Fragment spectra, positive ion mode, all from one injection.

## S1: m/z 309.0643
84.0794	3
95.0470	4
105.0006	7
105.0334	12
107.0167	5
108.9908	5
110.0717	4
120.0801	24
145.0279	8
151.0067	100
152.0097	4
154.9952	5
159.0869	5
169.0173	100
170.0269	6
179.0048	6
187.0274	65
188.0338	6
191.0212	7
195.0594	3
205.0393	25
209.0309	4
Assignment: Candidate ion formulas, none certain: C12H13N4O4S+ (94% of fragment height). Small ions: 120.0801 C8H10N+. Retention 3.9 min.

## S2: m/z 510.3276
70.0647	8	C4H8N+
116.0718	9
120.0802	6	C8H10N+
129.1027	8	C6H13N2O+
133.0605	5	C4H9N2O3+
171.1490	26	C9H19N2O+
172.1523	5
173.1261	5
176.0731	5
197.1314	8	C15H17+
199.1435	28	C10H19N2O2+
200.1475	7
213.1222	100	C10H17N2O3+
214.1247	31
377.2092	6
Assignment: [M+H]+ of C25H43N5O6; probably CC(C)C(N)C(=O)NC(C(=O)NC(C(=O)N1CCCC1C(=O)N1CCCC1C(=O)O)C(C)C)C(C)C or a near isomer. Retention 3.5 min.
Ranked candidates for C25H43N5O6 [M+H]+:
- CC(C)C(N)C(=O)NC(C(=O)NC(C(=O)N1CCCC1C(=O)N1CCCC1C(=O)O)C(C)C)C(C)C (0.76)
- something else (0.24)

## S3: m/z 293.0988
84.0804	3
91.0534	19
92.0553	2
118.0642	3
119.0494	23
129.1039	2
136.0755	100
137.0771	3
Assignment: Small ions: 136.0755 C8H10NO+, 91.0534 C7H7+. Retention 3.1 min.

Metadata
Source given for the study: food metagenome
Mass spectrometer: maXis
Study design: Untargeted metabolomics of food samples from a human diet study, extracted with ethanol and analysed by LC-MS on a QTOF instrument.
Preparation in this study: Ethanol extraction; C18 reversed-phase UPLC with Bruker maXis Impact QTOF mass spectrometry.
Run details: method: C18 RP-UPLC, Bruker maXis Impact QTOF; material: food; extract: ethanol
Title: ONR - Human Diet - QTOF
